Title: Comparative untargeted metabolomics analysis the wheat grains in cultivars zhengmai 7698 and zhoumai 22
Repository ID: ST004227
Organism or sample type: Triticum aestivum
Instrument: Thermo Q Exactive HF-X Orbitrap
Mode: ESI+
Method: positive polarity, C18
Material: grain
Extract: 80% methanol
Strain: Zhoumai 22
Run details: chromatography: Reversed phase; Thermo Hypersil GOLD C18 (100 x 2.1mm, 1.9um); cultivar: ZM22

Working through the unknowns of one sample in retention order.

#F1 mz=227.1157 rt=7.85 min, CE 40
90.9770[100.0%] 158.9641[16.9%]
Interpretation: Composition C12H16N2NaO+; not identified further. Another ion of the same compound would help confirm this. Much of the strong signal is not assigned to this ion. The spectrum may be mixed.

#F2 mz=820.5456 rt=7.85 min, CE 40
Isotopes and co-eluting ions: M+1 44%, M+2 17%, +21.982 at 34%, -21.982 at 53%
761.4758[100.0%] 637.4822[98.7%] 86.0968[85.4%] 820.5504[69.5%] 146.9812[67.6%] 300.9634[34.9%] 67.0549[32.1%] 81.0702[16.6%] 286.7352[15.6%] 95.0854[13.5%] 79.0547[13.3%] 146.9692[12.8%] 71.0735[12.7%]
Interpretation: Ion formula probably C44H80NNaO9P+. Confidence 0.66.
Peak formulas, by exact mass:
820.5504 C44H80NNaO9P+ (precursor)
761.4758 C41H71NaO9P+
146.9812 C2H5NaO4P+
95.0854 C7H11+
86.0968 C5H12N+
81.0702 C6H9+
79.0547 C6H7+
67.0549 C5H7+

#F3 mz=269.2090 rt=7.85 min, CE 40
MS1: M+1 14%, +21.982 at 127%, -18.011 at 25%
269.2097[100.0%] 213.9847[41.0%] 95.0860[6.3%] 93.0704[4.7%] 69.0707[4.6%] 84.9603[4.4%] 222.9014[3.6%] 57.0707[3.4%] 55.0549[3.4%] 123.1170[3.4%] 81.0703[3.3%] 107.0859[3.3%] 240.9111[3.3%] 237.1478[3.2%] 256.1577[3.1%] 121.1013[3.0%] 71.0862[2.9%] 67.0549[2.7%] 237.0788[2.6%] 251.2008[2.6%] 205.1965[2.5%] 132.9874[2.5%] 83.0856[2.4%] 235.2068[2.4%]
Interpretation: Low-mass fragments fit 71.0862 C5H11+, 67.0549 C5H7+, 55.0549 C4H7+.

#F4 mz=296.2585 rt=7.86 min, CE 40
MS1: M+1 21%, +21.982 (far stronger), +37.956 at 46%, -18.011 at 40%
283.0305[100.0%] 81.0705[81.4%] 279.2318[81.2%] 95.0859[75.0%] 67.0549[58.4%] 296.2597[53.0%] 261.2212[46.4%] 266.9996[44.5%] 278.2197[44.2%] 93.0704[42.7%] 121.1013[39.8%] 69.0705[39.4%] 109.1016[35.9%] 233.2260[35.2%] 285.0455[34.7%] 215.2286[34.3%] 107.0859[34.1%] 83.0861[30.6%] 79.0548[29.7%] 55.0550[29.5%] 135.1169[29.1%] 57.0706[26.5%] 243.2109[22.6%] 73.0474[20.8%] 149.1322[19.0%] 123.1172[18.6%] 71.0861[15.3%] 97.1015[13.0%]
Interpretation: Composition C18H34NO2+; not identified further. Confidence 0.99.
Peak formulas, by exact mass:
296.2597 C18H34NO2+ (precursor)
279.2318 C18H31O2+
261.2212 C18H29O+
243.2109 C18H27+
149.1322 C11H17+
135.1169 C10H15+
123.1172 C9H15+
121.1013 C9H13+
109.1016 C8H13+
107.0859 C8H11+
97.1015 C7H13+
95.0859 C7H11+
93.0704 C7H9+
83.0861 C6H11+
81.0705 C6H9+
79.0548 C6H7+
71.0861 C5H11+
69.0705 C5H9+
67.0549 C5H7+
57.0706 C4H9+
55.0550 C4H7+

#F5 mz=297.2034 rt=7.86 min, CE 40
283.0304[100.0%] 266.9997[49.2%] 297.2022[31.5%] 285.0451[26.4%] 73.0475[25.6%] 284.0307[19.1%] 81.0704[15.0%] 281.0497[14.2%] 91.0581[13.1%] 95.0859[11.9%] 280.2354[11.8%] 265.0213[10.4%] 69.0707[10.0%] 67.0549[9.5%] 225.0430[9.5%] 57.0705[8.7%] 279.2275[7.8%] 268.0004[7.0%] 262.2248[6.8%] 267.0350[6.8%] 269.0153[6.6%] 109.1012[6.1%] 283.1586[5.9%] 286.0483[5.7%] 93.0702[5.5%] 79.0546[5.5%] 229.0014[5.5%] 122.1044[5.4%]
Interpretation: Ion C15H30NaO4+, likely [M+Na]+ of C15H30O4; structure open. Much of the strong signal is not assigned to this ion. The spectrum may be mixed.

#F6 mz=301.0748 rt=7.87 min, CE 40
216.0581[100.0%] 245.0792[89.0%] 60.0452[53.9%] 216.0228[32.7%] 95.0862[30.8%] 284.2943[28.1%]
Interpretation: Ion formula probably C18H15NaOP+. Another ion of the same compound would help confirm this. The spectrum may be mixed.

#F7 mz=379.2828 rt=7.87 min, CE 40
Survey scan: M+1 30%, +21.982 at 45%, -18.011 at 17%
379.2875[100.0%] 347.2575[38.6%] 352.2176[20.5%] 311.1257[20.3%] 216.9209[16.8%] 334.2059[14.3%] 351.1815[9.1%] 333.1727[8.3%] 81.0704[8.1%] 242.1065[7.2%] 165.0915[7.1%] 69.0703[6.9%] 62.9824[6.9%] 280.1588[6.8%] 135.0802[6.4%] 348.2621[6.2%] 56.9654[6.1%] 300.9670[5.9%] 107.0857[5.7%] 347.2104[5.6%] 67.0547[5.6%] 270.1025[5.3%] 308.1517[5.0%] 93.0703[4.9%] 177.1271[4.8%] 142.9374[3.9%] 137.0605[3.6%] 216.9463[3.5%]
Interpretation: Neutral losses: CH4O to 347.2575. Low-mass fragments fit 137.0605 C8H9O2+, 107.0857 C8H11+, 93.0703 C7H9+, 81.0704 C6H9+, 69.0703 C5H9+, 67.0547 C5H7+.

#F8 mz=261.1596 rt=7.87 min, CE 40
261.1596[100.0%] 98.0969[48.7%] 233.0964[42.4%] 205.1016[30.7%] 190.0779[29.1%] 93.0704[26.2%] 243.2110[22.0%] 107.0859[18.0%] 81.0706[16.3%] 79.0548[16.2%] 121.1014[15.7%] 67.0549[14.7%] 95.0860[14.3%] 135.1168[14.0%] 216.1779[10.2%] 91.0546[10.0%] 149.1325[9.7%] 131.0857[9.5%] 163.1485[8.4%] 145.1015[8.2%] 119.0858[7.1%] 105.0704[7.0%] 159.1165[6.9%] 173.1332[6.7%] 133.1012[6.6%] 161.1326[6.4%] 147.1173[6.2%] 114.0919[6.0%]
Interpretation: Ion C15H21N2O2+, likely [M+H]+ of C15H20N2O2; structure open. This scan alone may not settle the call. Confidence 0.72. The spectrum may be mixed.
Peak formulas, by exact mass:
261.1596 C15H21N2O2+ (precursor)
173.1332 C13H17+
163.1485 C12H19+
161.1326 C12H17+
159.1165 C12H15+
149.1325 C11H17+
147.1173 C11H15+
145.1015 C11H13+
135.1168 C10H15+
133.1012 C10H13+
131.0857 C10H11+
121.1014 C9H13+
119.0858 C9H11+
114.0919 C6H12NO+
107.0859 C8H11+
105.0704 C8H9+
98.0969 C6H12N+
95.0860 C7H11+
93.0704 C7H9+
91.0546 C7H7+
81.0706 C6H9+
79.0548 C6H7+
67.0549 C5H7+
